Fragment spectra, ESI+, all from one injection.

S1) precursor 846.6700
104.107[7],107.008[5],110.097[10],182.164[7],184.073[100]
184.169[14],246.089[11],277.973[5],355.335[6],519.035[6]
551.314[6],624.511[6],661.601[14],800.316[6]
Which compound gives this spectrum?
Small ions: 110.097 C7H12N+, 104.107 C5H14NO+. Eluted at 3594 s.

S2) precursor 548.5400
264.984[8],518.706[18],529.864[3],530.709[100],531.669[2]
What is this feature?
Ion formula C36H70NO2+; adduct and structure open. A better scan would help confirm this. Some main peaks are unassigned, so the spectrum may be mixed. Eluted at 3573 s.

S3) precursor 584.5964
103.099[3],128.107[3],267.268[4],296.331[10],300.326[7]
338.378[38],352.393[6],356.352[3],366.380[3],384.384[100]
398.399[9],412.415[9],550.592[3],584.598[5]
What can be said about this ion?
Best ion formula, uncertain: C37H78NO3+. Confidence 0.77. Eluted at 3593 s.
Annotated peaks: 584.598 = precursor | 412.415 = C26H54NO2+ | 398.399 = C25H52NO2+ | 384.384 = C24H50NO2+ | 352.393 = C24H50N+ | 338.378 = C23H48N+ | 300.326 = C19H42NO+ | 296.331 = C20H42N+ | 267.268 = C18H35O+

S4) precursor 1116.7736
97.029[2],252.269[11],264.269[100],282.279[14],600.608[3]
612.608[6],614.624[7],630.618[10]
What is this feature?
[M+H-H2O]+ of C60H111NO18; a weak lead is iGb3Cer d18:1/24:1, CCCCCCCCC=CCCCCCCCCCCCCCC(=O)NC(COC1OC(CO)C(OC2OC(CO)C(O)C(OC3OC(CO)C(O)C(O)C3O)C2O)C(O)C1O)C(O)C=CCCCCCCCCCCCCC or something close to it. Confidence 0.51. Eluted at 3590 s.
Annotated peaks: 630.618 = C42H80NO2+ | 614.624 = C42H80NO+ | 282.279 = C18H36NO+ | 264.269 = C18H34N+ | 252.269 = C17H34N+

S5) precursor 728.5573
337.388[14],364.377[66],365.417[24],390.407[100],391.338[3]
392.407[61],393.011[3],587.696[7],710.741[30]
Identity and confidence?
Tentatively the lipid PE 36:1 (C41H80NO8P, [M+H-H2O]+). Some main peaks are unassigned, so the spectrum may be mixed. Eluted at 3587 s.

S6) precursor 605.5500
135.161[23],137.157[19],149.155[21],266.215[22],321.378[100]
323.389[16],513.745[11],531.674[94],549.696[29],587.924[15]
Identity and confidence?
Ion formula C39H73O4+; adduct and structure open. A better scan would help confirm this. Eluted at 3568 s.

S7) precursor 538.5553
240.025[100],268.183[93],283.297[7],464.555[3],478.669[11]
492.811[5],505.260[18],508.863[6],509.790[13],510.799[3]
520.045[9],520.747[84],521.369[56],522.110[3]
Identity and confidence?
Best ion formula, uncertain: C35H72NO2+. Eluted at 3596 s.

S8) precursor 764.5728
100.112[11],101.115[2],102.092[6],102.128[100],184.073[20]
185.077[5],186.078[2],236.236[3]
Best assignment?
Small ions: 102.128 C6H16N+, 100.112 C6H14N+. Eluted at 3584 s.

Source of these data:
Organism or sample type: Homo sapiens
Instrument: LTQ Orbitrap Velos
Method: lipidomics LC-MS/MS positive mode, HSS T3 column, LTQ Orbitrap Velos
Material: primary human airway epithelial cells
Time: 48 h
Treatment: icMERS-CoV infection
Data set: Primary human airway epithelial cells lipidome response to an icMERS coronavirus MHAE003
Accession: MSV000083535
